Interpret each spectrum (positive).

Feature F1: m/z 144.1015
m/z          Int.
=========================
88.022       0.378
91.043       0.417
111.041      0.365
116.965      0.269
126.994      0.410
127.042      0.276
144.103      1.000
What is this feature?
Tentative composition C7H14NO2+. This scan alone may not settle the call. Some main peaks are unassigned, so the spectrum may be mixed. Retention time: 2.2 min.

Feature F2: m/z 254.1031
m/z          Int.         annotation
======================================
136.074      0.464        C8H10NO+ (loss of C4H6O4)
145.101      0.297        C11H13+ (loss of CH3NO5)
165.063      0.282
179.072      0.335
182.081      0.479        C9H12NO3+ (loss of C3H4O2)
196.123      0.302
208.096      1.000        C11H14NO3+ (loss of CH2O2)
210.154      0.230
214.080      0.268
246.125      0.349
Identity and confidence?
C12H16NO5+; most likely C12H15NO5 as [M+H]+. No structure assigned. Retention time: 2.2 min.
Ranked candidates for C12H15NO5 [M+H]+: N-Lactoyl-tyrosine (N-Lac-Tyr), CC(O)C(=O)NC(Cc1ccc(O)cc1)C(=O)O, p=0.14; COCC(=O)NC(Cc1ccc(O)cc1)C(=O)O, p=0.03; something else, p=0.83

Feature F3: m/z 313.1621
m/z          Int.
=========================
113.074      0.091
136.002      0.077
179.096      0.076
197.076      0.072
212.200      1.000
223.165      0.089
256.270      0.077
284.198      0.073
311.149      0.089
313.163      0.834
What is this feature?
Tentative composition C14H26NaO6+. Another ion of the same compound would help confirm this. Some main peaks are unassigned, so the spectrum may be mixed. Retention time: 4.1 min.

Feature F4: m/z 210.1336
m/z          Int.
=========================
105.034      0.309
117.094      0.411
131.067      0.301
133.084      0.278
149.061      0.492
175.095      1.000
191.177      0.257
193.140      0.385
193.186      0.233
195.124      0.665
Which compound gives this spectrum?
Mass differences fit H2O + NH3 to 175.095. No confident formula. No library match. Retention time: 1.8 min.

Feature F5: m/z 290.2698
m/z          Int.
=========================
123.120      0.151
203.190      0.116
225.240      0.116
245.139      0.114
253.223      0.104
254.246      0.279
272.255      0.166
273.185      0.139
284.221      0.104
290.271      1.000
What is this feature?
Tentative composition C16H36NO3+. Retention time: 4.9 min.

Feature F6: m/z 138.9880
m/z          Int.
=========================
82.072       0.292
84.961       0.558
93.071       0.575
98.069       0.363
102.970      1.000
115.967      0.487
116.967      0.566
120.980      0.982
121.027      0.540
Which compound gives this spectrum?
Reads as inorganic or metal-containing ion. This scan alone may not settle the call. Retention time: 1.3 min.

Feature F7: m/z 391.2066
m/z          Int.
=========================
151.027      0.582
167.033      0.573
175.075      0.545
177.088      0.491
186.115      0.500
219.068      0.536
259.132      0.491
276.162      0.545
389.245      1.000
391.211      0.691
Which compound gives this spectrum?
Tentative composition C20H32NaO6+. Another ion of the same compound would help confirm this. Some main peaks are unassigned, so the spectrum may be mixed. Retention time: 3.8 min.

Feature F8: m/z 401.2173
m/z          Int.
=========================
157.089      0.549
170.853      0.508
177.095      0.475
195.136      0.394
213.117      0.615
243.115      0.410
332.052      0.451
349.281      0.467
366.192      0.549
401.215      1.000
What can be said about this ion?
Tentative composition C20H33O8+. Another ion of the same compound would help confirm this. Some main peaks are unassigned, so the spectrum may be mixed. Retention time: 4.2 min.

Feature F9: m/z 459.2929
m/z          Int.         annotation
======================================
163.042      0.082
191.103      0.082
191.185      0.088
209.130      0.109
241.089      0.086        C8H17O8+
241.141      1.000        C11H22NaO4+
242.147      0.219
351.044      0.086
365.177      0.095
399.976      0.083
Which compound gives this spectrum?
A weak lead: MG 8:0, C11H22O4, [2M+Na]+. Another ion of the same compound would help confirm this. Retention time: 4.4 min.

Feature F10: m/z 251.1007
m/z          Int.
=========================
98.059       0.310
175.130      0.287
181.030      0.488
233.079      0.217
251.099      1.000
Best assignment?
Composition C10H16N2NaO4+; not identified further. Another ion of the same compound would help confirm this. Retention time: 1.7 min.

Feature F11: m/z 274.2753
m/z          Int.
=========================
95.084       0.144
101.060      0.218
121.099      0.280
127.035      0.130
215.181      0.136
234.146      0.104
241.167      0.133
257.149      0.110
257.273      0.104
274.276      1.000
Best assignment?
Tentative composition C16H36NO2+. This scan alone may not settle the call. Retention time: 4.8 min.

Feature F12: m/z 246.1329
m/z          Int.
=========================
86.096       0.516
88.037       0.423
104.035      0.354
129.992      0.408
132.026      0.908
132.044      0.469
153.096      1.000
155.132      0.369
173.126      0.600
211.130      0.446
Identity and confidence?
Tentative composition C11H20NO5+. The call may need more than this one scan. Retention time: 2.3 min.

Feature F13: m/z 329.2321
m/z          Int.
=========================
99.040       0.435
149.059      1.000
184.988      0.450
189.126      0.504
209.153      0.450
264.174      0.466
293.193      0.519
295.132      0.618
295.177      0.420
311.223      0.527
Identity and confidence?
Tentative composition C18H33O5+. Another ion of the same compound would help confirm this. Some main peaks are unassigned, so the spectrum may be mixed. Retention time: 3.8 min.

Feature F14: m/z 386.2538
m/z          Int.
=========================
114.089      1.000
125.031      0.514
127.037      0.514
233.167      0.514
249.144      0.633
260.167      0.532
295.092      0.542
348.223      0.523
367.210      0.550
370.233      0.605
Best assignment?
Tentative composition C20H36NO6+. This scan alone may not settle the call. Some main peaks are unassigned, so the spectrum may be mixed. Retention time: 4.0 min.

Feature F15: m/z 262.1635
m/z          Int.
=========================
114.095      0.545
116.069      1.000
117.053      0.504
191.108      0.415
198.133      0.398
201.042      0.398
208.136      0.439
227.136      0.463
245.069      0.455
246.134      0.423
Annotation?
Low-mass fragments fit 117.053 C5H9O3+, 116.069 C5H10NO2+. No confident formula. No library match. Retention time: 2.3 min.

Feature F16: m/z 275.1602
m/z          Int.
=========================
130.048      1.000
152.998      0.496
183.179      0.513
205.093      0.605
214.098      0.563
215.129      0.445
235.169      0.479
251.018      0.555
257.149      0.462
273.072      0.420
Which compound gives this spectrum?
Tentative composition C12H23N2O5+. This scan alone may not settle the call. Some main peaks are unassigned, so the spectrum may be mixed. Retention time: 2.0 min.

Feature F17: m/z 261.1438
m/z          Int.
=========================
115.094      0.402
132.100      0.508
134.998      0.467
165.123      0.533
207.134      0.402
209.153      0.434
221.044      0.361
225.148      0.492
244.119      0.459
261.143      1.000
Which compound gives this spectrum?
Composition C11H21N2O5+; not identified further. This scan alone may not settle the call. Retention time: 1.5 min.

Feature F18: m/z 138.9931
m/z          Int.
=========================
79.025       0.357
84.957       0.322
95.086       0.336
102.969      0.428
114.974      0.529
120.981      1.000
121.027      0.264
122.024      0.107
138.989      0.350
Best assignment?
Likely calcium adduct ion: CaCH7O5+. This scan alone may not settle the call. Retention time: 1.7 min.

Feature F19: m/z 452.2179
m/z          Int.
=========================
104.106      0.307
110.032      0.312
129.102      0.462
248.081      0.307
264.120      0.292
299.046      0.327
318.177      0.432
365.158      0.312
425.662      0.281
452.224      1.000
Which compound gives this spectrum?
Low-mass fragments fit 104.106 C5H14NO+. Commonly read as 104.106 (choline), though other structures fit. No confident formula. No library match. Retention time: 2.7 min.

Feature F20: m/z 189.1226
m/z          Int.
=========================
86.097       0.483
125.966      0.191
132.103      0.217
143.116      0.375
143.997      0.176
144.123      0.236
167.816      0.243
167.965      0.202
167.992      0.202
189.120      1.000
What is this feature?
Mass differences fit CH2O2 to 143.116. Low-mass fragments fit 144.123 C5H14N5+, 86.097 C5H12N+. Commonly read as 86.097 (leucine or isoleucine immonium), though other structures fit. No confident formula. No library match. Retention time: 0.8 min.

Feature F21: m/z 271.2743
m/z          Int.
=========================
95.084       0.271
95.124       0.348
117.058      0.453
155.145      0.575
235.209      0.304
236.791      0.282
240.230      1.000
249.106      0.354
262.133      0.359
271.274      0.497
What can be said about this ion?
Tentative composition C16H35N2O+. This scan alone may not settle the call. Some main peaks are unassigned, so the spectrum may be mixed. Retention time: 4.8 min.

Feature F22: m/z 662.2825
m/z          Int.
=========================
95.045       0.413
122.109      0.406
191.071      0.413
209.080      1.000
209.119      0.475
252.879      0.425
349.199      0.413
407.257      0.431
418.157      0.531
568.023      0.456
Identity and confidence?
No confident formula. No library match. Retention time: 3.9 min.

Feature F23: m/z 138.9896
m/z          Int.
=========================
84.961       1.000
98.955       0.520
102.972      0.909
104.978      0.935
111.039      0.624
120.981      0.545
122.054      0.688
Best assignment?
Reads as inorganic or metal-containing ion. This scan alone may not settle the call. Retention time: 3.7 min.

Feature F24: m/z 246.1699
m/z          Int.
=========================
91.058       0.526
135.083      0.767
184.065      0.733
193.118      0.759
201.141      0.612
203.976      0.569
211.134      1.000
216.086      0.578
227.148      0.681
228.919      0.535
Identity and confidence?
Tentative composition C12H24NO4+. Some main peaks are unassigned, so the spectrum may be mixed. Retention time: 2.4 min.

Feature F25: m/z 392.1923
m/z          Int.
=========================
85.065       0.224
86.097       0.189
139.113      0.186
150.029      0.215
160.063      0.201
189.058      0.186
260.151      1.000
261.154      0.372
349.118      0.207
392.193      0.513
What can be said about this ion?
Mass differences fit C5H8O4 to 260.151. Low-mass fragments fit 139.113 C9H15O+, 86.097 C5H12N+. Commonly read as 86.097 (leucine or isoleucine immonium), though other structures fit. No confident formula. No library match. Retention time: 3.0 min.

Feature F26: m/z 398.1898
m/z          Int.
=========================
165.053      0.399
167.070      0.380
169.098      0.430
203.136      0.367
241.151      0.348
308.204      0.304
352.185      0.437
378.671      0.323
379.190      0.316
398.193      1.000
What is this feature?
Mass differences fit CH2O2 to 352.185. No confident formula. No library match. Retention time: 2.2 min.

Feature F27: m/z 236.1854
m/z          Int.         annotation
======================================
75.045       0.165        C3H7O2+ (loss of C8H19NO2)
113.064      0.203
127.112      0.461        C8H15O+ (loss of C3H11NO3)
185.013      0.155
201.150      1.000        C11H21O3+ (loss of H2O + NH3)
202.150      0.158
207.059      0.184
218.266      0.174
219.158      0.665        C11H23O4+ (loss of NH3)
220.164      0.174
What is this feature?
A weak lead: MG 8:0, C11H22O4, [M+NH4]+. Retention time: 4.4 min.

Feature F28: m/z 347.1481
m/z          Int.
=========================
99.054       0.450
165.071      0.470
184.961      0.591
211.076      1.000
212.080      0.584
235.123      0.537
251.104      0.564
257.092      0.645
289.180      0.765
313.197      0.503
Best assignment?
Tentative composition C19H23O6+. This scan alone may not settle the call. Some main peaks are unassigned, so the spectrum may be mixed. Retention time: 2.6 min.

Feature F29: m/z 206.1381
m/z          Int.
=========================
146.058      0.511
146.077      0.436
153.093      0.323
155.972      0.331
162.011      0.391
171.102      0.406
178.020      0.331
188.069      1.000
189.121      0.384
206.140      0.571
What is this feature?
Composition C9H20NO4+; not identified further. This scan alone may not settle the call. Some main peaks are unassigned, so the spectrum may be mixed. Retention time: 1.0 min.

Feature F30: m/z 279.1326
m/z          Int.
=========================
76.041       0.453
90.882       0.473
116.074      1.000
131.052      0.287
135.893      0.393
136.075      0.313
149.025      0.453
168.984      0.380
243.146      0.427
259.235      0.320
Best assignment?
Low-mass fragments fit 76.041 C2H6NO2+. No confident formula. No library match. Retention time: 1.2 min.

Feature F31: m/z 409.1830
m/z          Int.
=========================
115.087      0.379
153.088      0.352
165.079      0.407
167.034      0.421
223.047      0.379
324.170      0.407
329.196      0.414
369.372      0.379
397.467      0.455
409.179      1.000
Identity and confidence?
Low-mass fragments fit 115.087 C5H11N2O+. No confident formula. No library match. Retention time: 2.4 min.

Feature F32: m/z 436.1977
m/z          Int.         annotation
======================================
167.070      0.579        C9H11O3+
173.060      0.568        C11H9O2+
190.061      0.626
191.068      0.784
197.082      0.352        C10H13O4+
205.087      1.000        C12H13O3+
217.083      0.454
235.093      0.553
265.109      0.725        C14H17O5+ (loss of C8H13NO3)
266.117      0.388
Which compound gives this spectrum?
Tentative composition C22H30NO8+. Retention time: 3.7 min.

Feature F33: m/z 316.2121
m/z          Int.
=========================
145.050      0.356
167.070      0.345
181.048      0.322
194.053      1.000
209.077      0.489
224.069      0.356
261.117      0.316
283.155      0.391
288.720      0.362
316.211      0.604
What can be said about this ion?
Tentative composition C16H30NO5+. The call may need more than this one scan. Some main peaks are unassigned, so the spectrum may be mixed. Retention time: 2.3 min.

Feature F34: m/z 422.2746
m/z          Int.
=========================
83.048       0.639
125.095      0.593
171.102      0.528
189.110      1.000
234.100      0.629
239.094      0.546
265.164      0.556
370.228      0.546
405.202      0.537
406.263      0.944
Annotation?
Tentative composition C20H40NO8+. Another ion of the same compound would help confirm this. Retention time: 4.6 min.

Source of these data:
Source: Homo sapiens
Acquired on: maXis
This injection: clinical group: healthy; treatment: common beauty products applied; material: skin swab, Arm; method: C18 positive ESI, maXis Q-TOF; time: week 5.5
Project: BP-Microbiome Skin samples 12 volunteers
